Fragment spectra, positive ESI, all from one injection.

Spectrum(spectrumId="S1", precursorMz=416.2292, precursorCharge="1+", mz_array=[81.071,84.081,101.062,102.093,111.883,115.040,122.057,123.117,124.013,129.056,133.087,140.070,145.051,147.066,155.072,159.067,173.070,173.083,179.891,202.108,216.123,217.110,217.129,220.206,313.741,331.347,345.161], intensity_array=[6,4,4,5,3,5,4,32,4,4,4,22,7,4,30,24,4,25,4,36,100,17,6,4,4,4,4], annotation=["C6H9+","C5H10N+","","C5H12NO+","","C5H7O3+","","C9H15+","","","C6H13O3+","C7H10NO2+","C6H9O4+","C6H11O4+","C8H11O3+","C7H11O4+","","C8H13O4+","","C9H16NO4+","C10H18NO4+","C10H17O5+ (loss of C10H17NO3)","","","","",""])
Ion C20H34NO8+, likely [M+H]+ of C20H33NO8; structure open. This scan alone may not settle the call. Estimated probability 0.87. Observed at 2.1 min.

Spectrum(spectrumId="S2", precursorMz=411.1631, precursorCharge="1+", mz_array=[80.997,111.008,120.932,140.070,153.018,155.072,300.284,304.149,411.162], intensity_array=[1,1,1,1,1,1,1,1,100], annotation=["C4HO2+","C5H3O3+","","","","C8H11O3+","","","C18H28NaO9+ precursor"])
The ion is C18H28NaO9+. Class: Carboxylic acids and derivatives. Another ion of the same compound would help confirm this. Estimated probability 0.96. Observed at 3.2 min.

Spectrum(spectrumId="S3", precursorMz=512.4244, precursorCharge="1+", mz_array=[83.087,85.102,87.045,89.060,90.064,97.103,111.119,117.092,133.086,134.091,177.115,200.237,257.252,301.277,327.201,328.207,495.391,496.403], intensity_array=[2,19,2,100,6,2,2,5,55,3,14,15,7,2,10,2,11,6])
Small ions: 89.060 C4H9O2+, 85.102 C6H13+. Possible markers: 89.060 (polyethylene glycol unit). Formula: undetermined. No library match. Observed at 6.9 min.

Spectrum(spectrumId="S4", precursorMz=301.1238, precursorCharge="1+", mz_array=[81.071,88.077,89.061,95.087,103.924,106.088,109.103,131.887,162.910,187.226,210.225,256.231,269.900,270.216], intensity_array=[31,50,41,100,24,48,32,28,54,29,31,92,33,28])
Small ions: 109.103 C8H13+, 106.088 C4H12NO2+, 95.087 C7H11+, 89.061 C4H9O2+, 88.077 C4H10NO+, 81.071 C6H9+. Possible markers: 89.061 (polyethylene glycol unit). Formula: undetermined. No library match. Observed at 8.5 min.

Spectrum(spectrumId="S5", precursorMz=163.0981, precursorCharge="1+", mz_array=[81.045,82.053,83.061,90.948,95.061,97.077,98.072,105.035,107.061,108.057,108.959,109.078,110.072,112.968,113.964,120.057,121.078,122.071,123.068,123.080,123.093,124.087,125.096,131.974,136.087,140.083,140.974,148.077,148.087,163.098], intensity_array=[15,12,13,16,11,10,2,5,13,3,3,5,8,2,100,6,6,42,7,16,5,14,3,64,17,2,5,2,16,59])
The ion is C8H11N4+. Observed at 8.8 min.

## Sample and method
Source: Homo sapiens
Mass spectrometer: Q Exactive
Study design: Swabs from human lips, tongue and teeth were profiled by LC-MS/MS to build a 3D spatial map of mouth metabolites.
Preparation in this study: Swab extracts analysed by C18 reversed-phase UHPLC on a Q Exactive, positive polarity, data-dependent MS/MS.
Material: mouth swab
Method: C18 RP-UHPLC, Q Exactive, positive mode
Data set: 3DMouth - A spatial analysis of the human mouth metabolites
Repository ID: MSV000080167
